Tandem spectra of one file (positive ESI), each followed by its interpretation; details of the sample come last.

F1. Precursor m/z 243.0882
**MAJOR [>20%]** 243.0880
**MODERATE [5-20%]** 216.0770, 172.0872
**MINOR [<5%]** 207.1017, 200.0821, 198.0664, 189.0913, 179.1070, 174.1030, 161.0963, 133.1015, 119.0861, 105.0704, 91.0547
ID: [M+H]+ of C12H10N4O2; probably lumichrome, Cc1cc2nc3[nH]c(=O)[nH]c(=O)c3nc2cc1C or a near isomer. (p = 0.86). Elutes at 4.5 min.
Peak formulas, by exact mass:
  243.0880: precursor
  216.0770: C11H10N3O2+ (loss of HCN)
  200.0821: C11H10N3O+ (loss of HNCO)
  198.0664: C11H8N3O+ (loss of CH3NO)
  172.0872: C10H10N3+ (loss of C2HNO2)
  119.0861: C9H11+ (loss of C3N4O2)
  105.0704: C8H9+ (loss of C4H2N4O2)
  91.0547: C7H7+ (loss of C5H4N4O2)

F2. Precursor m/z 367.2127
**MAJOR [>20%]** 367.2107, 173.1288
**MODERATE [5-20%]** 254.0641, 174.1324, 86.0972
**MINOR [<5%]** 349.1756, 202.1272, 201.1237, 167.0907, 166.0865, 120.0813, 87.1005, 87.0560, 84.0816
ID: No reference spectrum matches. Formula: undetermined. Low-mass fragments fit 120.0813 C8H10N+, 87.0560 C3H7N2O+, 86.0972 C5H12N+, 84.0816 C5H10N+. Commonly read as 120.0813 (phenylalanine immonium), 86.0972 (leucine or isoleucine immonium), though other structures fit. Elutes at 4.2 min.

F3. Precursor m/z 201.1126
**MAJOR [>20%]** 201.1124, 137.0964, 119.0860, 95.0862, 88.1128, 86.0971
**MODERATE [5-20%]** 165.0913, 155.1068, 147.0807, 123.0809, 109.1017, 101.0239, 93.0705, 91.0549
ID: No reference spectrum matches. Formula: undetermined. Mass differences fit 2 H2O to 165.0913, CH2O2 + H2O to 137.0964. Low-mass fragments fit 109.1017 C8H13+, 101.0239 C4H5O3+, 95.0862 C7H11+, 93.0705 C7H9+. Elutes at 4.2 min.

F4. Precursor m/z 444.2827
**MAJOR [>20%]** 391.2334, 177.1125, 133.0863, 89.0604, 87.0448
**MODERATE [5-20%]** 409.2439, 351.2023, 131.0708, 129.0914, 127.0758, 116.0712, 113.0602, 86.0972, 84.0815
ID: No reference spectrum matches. Tentative formulas, best first: C19H42NO10+, score 0.11. Low-mass fragments fit 131.0708 C6H11O3+, 127.0758 C7H11O2+, 116.0712 C5H10NO2+, 113.0602 C6H9O2+, 89.0604 C4H9O2+, 87.0448 C4H7O2+, 86.0972 C5H12N+, 84.0815 C5H10N+. Commonly read as 89.0604 (polyethylene glycol unit), 86.0972 (leucine or isoleucine immonium), though other structures fit. Elutes at 4.2 min.

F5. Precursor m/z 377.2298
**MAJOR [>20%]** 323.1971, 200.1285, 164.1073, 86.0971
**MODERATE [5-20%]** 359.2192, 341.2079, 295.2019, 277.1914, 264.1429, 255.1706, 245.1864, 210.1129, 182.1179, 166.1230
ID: C17H33N2O7+; most likely C17H32N2O7 as [M+H]+. No structure assigned. (p = 0.87). Elutes at 4.3 min.
Peak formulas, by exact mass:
  359.2192: C17H31N2O6+ (loss of H2O)
  341.2079: C17H29N2O5+ (loss of 2 H2O)
  323.1971: C17H27N2O4+ (loss of 3 H2O)
  295.2019: C16H27N2O3+ (loss of CH6O4)
  277.1914: C16H25N2O2+ (loss of CH8O5)
  255.1706: C13H23N2O3+ (loss of C4H10O4)
  245.1864: C12H25N2O3+ (loss of C5H8O4)
  200.1285: C10H18NO3+ (loss of C7H15NO4)
  182.1179: C10H16NO2+ (loss of C7H17NO5)
  166.1230: C10H16NO+
  164.1073: C10H14NO+
  86.0971: C5H12N+

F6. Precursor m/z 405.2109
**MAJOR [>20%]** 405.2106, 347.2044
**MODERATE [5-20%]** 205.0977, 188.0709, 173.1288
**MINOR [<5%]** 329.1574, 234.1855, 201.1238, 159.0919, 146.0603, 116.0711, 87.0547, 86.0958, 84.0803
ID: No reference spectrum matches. Formula: undetermined. Low-mass fragments fit 159.0919 C10H11N2+, 86.0958 C5H12N+, 84.0803 C5H10N+. Commonly read as 86.0958 (leucine or isoleucine immonium), though other structures fit. Elutes at 4.4 min.

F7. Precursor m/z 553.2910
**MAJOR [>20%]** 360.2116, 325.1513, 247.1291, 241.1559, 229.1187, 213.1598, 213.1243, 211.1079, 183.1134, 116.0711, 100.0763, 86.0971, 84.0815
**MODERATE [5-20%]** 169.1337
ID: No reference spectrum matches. Formula: undetermined. Low-mass fragments fit 116.0711 C5H10NO2+, 100.0763 C5H10NO+, 86.0971 C5H12N+, 84.0815 C5H10N+. Commonly read as 86.0971 (leucine or isoleucine immonium), 84.0815 (lysine or pipecolate immonium), though other structures fit. Elutes at 4.3 min.

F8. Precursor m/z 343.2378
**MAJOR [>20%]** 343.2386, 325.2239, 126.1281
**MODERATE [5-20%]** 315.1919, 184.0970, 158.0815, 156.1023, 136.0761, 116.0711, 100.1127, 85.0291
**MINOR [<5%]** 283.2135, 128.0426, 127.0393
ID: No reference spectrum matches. Formula: undetermined. Low-mass fragments fit 126.1281 C8H16N+, 116.0711 C5H10NO2+, 100.1127 C6H14N+, 85.0291 C4H5O2+. Elutes at 4.3 min.

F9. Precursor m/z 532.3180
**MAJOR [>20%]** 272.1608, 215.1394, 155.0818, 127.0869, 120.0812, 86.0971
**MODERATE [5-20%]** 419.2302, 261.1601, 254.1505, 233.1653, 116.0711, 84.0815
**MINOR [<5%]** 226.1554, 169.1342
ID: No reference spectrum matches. Tentative formulas, best first: C32H42N3O4+, score 0.20. Low-mass fragments fit 120.0812 C8H10N+, 116.0711 C5H10NO2+, 86.0971 C5H12N+, 84.0815 C5H10N+. Commonly read as 120.0812 (phenylalanine immonium), 86.0971 (leucine or isoleucine immonium), though other structures fit. Elutes at 4.4 min.

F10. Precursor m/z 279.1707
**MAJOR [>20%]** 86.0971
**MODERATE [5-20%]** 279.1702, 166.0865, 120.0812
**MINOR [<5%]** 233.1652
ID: [M+H]+ of C15H22N2O3; probably H-Leu-Phe-OH, CC(C)CC(N)C(=O)NC(Cc1ccccc1)C(=O)O or a near isomer. Class: Carboxylic acids and derivatives. (p = 0.75). Elutes at 4.5 min.
Structure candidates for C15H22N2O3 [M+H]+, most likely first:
  26% H-Leu-Phe-OH, CC(C)CC(N)C(=O)NC(Cc1ccccc1)C(=O)O
  6% H-Ile-Phe, CCC(C)C(N)C(=O)NC(Cc1ccccc1)C(=O)O
  68% something else
Peak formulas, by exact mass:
  279.1702: precursor
  166.0865: C9H12NO2+ (loss of C6H11NO)
  120.0812: C8H10N+ (loss of C7H13NO3)
  86.0971: C5H12N+ (loss of C10H11NO3)

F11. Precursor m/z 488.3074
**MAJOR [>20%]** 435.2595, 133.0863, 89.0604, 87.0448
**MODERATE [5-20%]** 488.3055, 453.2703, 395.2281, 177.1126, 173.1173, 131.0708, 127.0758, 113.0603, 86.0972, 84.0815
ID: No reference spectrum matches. Tentative formulas, best first: C21H46NO11+, score 0.74. Assuming C21H46NO11+: assigned ions: 453.2703 C21H41O10+, 435.2595 C21H39O9+, 395.2281 C18H35O9+, 177.1126 C8H17O4+, 173.1173 C9H17O3+, 133.0863 C6H13O3+, 131.0708 C6H11O3+, 127.0758 C7H11O2+, 113.0603 C6H9O2+, 89.0604 C4H9O2+, 87.0448 C4H7O2+. Elutes at 4.3 min.

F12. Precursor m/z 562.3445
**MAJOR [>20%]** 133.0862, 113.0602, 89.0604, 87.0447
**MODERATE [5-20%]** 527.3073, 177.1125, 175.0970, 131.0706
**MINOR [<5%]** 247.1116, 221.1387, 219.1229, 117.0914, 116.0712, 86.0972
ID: Best ion formula, uncertain: C24H52NO13+. (p = 0.66). Elutes at 4.3 min.
Structure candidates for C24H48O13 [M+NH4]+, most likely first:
  26% O=CCOCCOCCOCCOCCOCCOCCOCCOCCOCCOCCOCCO
  4% COC(=O)CCOCCOCCOCCOCCOCCOCCOCCOCCOCCOCCO
  70% something else
Peak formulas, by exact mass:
  527.3073: C24H47O12+ (loss of H2O + NH3)
  177.1125: C8H17O4+
  175.0970: C8H15O4+
  133.0862: C6H13O3+
  131.0706: C6H11O3+
  113.0602: C6H9O2+
  89.0604: C4H9O2+
  87.0447: C4H7O2+

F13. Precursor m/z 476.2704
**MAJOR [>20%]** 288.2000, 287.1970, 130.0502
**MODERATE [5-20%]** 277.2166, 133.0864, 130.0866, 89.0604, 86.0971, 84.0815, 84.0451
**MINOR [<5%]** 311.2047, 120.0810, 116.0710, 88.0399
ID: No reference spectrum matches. Formula: undetermined. Low-mass fragments fit 133.0864 C6H13O3+, 130.0502 C5H8NO3+, 89.0604 C4H9O2+, 86.0971 C5H12N+, 84.0815 C5H10N+, 84.0451 C4H6NO+. Commonly read as 84.0451 (glutamate or glutamine fragment), though other structures fit. Elutes at 4.5 min.

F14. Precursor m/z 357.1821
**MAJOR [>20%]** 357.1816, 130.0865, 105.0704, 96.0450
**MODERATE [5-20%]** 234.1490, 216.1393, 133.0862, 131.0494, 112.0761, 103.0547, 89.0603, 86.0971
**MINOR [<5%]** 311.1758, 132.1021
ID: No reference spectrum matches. Tentative formulas, best first: C20H25N2O4+, score 0.87. Top candidate: [M+H]+ of C20H24N2O4. Assuming C20H25N2O4+: fragment formulas: 311.1758 C19H23N2O2+, 234.1490 C14H20NO2+, 216.1393 C14H18NO+, 132.1021 C6H14NO2+, 131.0494 C9H7O+, 130.0865 C6H12NO2+, 112.0761 C6H10NO+, 105.0704 C8H9+, 103.0547 C8H7+, 96.0450 C5H6NO+, 86.0971 C5H12N+. Mass differences fit CH2O2 to 311.1758. Elutes at 4.4 min.

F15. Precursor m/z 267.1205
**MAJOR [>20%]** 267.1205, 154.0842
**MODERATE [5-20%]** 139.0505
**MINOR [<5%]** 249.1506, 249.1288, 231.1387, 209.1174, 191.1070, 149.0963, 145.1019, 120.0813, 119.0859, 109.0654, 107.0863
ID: Best ion formula, uncertain: C12H20NaO5+. The call may need more than this one scan. Elutes at 4.2 min.

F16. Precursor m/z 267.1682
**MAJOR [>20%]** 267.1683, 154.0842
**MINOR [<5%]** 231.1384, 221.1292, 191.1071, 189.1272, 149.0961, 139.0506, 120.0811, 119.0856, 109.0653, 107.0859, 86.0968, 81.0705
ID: Tentatively Leucylleucine, CC(C)CC(N)C(=O)NC(CC(C)C)C(=O)O or a related isomer (C12H24N2O3, [M+Na]+). Class: Carboxylic acids and derivatives. (p = 0.59). Elutes at 4.3 min.
Structure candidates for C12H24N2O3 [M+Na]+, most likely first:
  25% Leucylleucine, CC(C)CC(N)C(=O)NC(CC(C)C)C(=O)O
  13% H-Ile-Leu-OH, CCC(C)C(N)C(=O)NC(CC(C)C)C(=O)O
  7% Isoleucylisoleucine, CCC(C)C(N)C(=O)NC(C(=O)O)C(C)CC
  3% H-Leu-Ile-OH, CCC(C)C(NC(=O)C(N)CC(C)C)C(=O)O
  52% something else
Peak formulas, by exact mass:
  267.1683: precursor
  154.0842: C6H13NNaO2+ (loss of C6H11NO)
  120.0811: C8H10N+ (loss of C4H14NNaO3)
  81.0705: C6H9+ (loss of C6H15N2NaO3)

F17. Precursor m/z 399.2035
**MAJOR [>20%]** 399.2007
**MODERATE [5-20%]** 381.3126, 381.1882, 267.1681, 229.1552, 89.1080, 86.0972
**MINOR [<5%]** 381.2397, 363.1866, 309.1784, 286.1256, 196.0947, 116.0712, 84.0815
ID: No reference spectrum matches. Formula: undetermined. Low-mass fragments fit 116.0712 C5H10NO2+, 89.1080 C4H13N2+, 86.0972 C5H12N+, 84.0815 C5H10N+. Commonly read as 86.0972 (leucine or isoleucine immonium), 84.0815 (lysine or pipecolate immonium), though other structures fit. Elutes at 4.3 min.

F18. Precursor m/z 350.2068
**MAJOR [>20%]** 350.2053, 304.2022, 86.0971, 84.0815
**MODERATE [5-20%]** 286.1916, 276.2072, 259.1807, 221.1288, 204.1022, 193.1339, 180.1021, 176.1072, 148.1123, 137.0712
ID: Best ion formula, uncertain: C18H28N3O4+. (p = 0.77). Elutes at 4.5 min.
Peak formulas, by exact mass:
  350.2053: precursor
  304.2022: C17H26N3O2+ (loss of CH2O2)
  286.1916: C17H24N3O+ (loss of CH2O2 + H2O)
  276.2072: C16H26N3O+ (loss of C2H2O3)
  259.1807: C16H23N2O+ (loss of C2H5NO3)
  221.1288: C12H17N2O2+ (loss of C6H11NO2)
  204.1022: C12H14NO2+ (loss of C6H14N2O2)
  193.1339: C11H17N2O+ (loss of C7H11NO3)
  180.1021: C10H14NO2+ (loss of C8H14N2O2)
  176.1072: C11H14NO+ (loss of C7H14N2O3)
  148.1123: C10H14N+
  137.0712: C7H9N2O+
  86.0971: C5H12N+
  84.0815: C5H10N+

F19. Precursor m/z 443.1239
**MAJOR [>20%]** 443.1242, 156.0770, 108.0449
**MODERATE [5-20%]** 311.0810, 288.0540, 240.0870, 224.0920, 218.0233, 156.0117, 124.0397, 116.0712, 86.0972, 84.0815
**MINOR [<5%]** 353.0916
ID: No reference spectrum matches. Tentative formulas, best first: C17H23N4O8S+, score 0.22. Mass differences fit C5H8O4 to 311.0810. Low-mass fragments fit 156.0770 C6H10N3O2+, 116.0712 C5H10NO2+, 108.0449 C6H6NO+, 86.0972 C5H12N+, 84.0815 C5H10N+. Commonly read as 86.0972 (leucine or isoleucine immonium), 84.0815 (lysine or pipecolate immonium), though other structures fit. Elutes at 4.3 min.

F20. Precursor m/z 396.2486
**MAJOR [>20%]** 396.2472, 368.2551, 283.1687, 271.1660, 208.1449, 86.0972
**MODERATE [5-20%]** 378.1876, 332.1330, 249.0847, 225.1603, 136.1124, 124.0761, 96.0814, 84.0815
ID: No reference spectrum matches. Tentative formulas, best first: C20H34N3O5+, score 0.11. Mass differences fit CO to 368.2551. Low-mass fragments fit 136.1124 C9H14N+, 96.0814 C6H10N+, 86.0972 C5H12N+, 84.0815 C5H10N+. Commonly read as 86.0972 (leucine or isoleucine immonium), though other structures fit. Elutes at 4.4 min.

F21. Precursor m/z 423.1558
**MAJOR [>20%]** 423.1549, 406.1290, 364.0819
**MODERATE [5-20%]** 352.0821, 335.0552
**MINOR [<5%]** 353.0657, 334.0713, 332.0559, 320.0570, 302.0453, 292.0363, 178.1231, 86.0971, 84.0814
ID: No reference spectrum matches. Tentative formulas, best first: C23H23N2O6+, score 0.82; C15H27N4O8S+, score 0.14. Assuming C23H23N2O6+: main product ions: 406.1290 C23H20NO6+, 364.0819 C20H14NO6+, 352.0821 C19H14NO6+, 335.0552 C19H11O6+. Mass differences fit NH3 to 406.1290, C3H9N to 364.0819. Elutes at 4.4 min.

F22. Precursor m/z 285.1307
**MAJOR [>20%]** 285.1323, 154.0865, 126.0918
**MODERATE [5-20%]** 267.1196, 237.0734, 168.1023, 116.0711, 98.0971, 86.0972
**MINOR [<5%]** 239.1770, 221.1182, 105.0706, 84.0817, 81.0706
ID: Best ion formula, uncertain: C12H22NaO6+. A better scan would help confirm this. Elutes at 4.2 min.

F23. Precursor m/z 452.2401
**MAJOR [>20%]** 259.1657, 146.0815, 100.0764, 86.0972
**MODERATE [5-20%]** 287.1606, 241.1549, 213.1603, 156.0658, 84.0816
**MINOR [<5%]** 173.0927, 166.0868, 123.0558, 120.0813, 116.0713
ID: C22H34N3O7+; most likely C22H33N3O7 as [M+H]+. No structure assigned. Class: Carboxylic acids and derivatives. (p = 0.89). Elutes at 4.1 min.
Peak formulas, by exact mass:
  287.1606: C13H23N2O5+ (loss of C9H11NO2)
  259.1657: C12H23N2O4+ (loss of C10H11NO3)
  241.1549: C12H21N2O3+
  213.1603: C11H21N2O2+
  173.0927: C7H13N2O3+
  156.0658: C7H10NO3+
  146.0815: C6H12NO3+
  123.0558: C6H7N2O+
  120.0813: C8H10N+
  116.0713: C5H10NO2+
  100.0764: C5H10NO+
  86.0972: C5H12N+
  84.0816: C5H10N+

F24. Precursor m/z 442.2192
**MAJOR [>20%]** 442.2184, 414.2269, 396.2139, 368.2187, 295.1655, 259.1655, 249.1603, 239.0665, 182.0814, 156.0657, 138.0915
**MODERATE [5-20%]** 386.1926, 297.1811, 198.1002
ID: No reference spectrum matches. Tentative formulas, best first: C20H32N3O8+, score 0.84. Top candidate: [M+H]+ of C20H31N3O8. Assuming C20H32N3O8+: main product ions: 414.2269 C19H32N3O7+, 396.2139 C19H30N3O6+, 386.1926 C17H28N3O7+, 368.2187 C18H30N3O5+, 297.1811 C15H25N2O4+, 295.1655 C15H23N2O4+, 259.1655 C12H23N2O4+, 249.1603 C14H21N2O2+, 239.0665 C10H11N2O5+, 182.0814 C9H12NO3+, 156.0657 C7H10NO3+, 138.0915 C8H12NO+. Mass differences fit CO to 414.2269, CH2O2 to 396.2139, C2H2O3 to 368.2187. Elutes at 4.5 min.

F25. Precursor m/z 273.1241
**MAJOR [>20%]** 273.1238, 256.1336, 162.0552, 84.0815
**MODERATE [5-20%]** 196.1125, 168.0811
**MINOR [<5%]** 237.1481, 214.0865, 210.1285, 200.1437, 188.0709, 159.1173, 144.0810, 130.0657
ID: C15H17N2O3+; most likely C15H16N2O3 as [M+H]+. No structure assigned. A better scan would help confirm this. (p = 0.79). Elutes at 4.3 min.
Structure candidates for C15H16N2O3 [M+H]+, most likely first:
  11% N-(2-oxochromen-6-yl)piperidine-2-carboxamide, O=C(Nc1ccc2oc(=O)ccc2c1)C1CCCCN1
  3% 1-amino-N-(2-oxochromen-6-yl)cyclopentane-1-carboxamide, NC1(C(=O)Nc2ccc3oc(=O)ccc3c2)CCCC1
  86% something else
Peak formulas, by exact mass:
  273.1238: precursor
  196.1125: C14H14N+ (loss of CH3NO3)
  168.0811: C12H10N+ (loss of C3H7NO3)
  162.0552: C9H8NO2+ (loss of C6H9NO)
  84.0815: C5H10N+ (loss of C10H7NO3)

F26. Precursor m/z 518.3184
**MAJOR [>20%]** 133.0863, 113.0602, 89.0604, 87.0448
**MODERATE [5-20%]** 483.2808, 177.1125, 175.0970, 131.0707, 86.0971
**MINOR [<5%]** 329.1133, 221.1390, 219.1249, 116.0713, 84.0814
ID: C22H48NO12+; most likely C22H44O12 as [M+NH4]+. No structure assigned. (p = 0.86). Elutes at 4.2 min.
Structure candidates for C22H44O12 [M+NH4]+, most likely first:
  18% COC(=O)CCOCCOCCOCCOCCOCCOCCOCCOCCOCCO
  4% O=CCOCCOCCOCCOCCOCCOCCOCCOCCOCCOCCO (in silico)
  78% something else
Peak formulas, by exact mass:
  483.2808: C22H43O11+ (loss of H2O + NH3)
  177.1125: C8H17O4+
  175.0970: C8H15O4+
  133.0863: C6H13O3+
  131.0707: C6H11O3+
  113.0602: C6H9O2+
  89.0604: C4H9O2+
  87.0448: C4H7O2+

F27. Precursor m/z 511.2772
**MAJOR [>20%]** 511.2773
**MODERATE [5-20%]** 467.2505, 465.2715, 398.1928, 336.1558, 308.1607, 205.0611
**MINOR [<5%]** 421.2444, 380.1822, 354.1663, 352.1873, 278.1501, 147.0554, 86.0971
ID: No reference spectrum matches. Tentative formulas, best first: C24H39N4O8+, score 0.36. Mass differences fit CH2O2 to 465.2715. Low-mass fragments fit 86.0971 C5H12N+. Elutes at 4.3 min.

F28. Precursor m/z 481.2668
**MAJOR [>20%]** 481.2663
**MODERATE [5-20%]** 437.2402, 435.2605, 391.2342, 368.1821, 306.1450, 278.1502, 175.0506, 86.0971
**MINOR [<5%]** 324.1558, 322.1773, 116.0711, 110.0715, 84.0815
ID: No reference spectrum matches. Tentative formulas, best first: C23H37N4O7+, score 0.20. Mass differences fit CH2O2 to 435.2605. Low-mass fragments fit 116.0711 C5H10NO2+, 86.0971 C5H12N+, 84.0815 C5H10N+. Commonly read as 86.0971 (leucine or isoleucine immonium), 84.0815 (lysine or pipecolate immonium), though other structures fit. Elutes at 4.4 min.

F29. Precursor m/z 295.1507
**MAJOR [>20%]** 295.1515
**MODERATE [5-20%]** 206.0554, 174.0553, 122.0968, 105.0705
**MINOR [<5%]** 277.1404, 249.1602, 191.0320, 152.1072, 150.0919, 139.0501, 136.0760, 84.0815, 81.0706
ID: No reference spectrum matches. Formula: undetermined. Mass differences fit H2O to 277.1404. Low-mass fragments fit 105.0705 C8H9+, 84.0815 C5H10N+, 81.0706 C6H9+. Elutes at 4.4 min.

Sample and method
Organism or sample type: Mus musculus
Instrument: Q Exactive
Study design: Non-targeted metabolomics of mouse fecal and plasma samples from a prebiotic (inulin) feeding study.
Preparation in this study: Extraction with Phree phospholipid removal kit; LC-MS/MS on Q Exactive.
Sample metadata: extract: Phree phospholipid removal kit; material: feces; treatment: inulin prebiotic
Study: Plasma and Fecal Samples
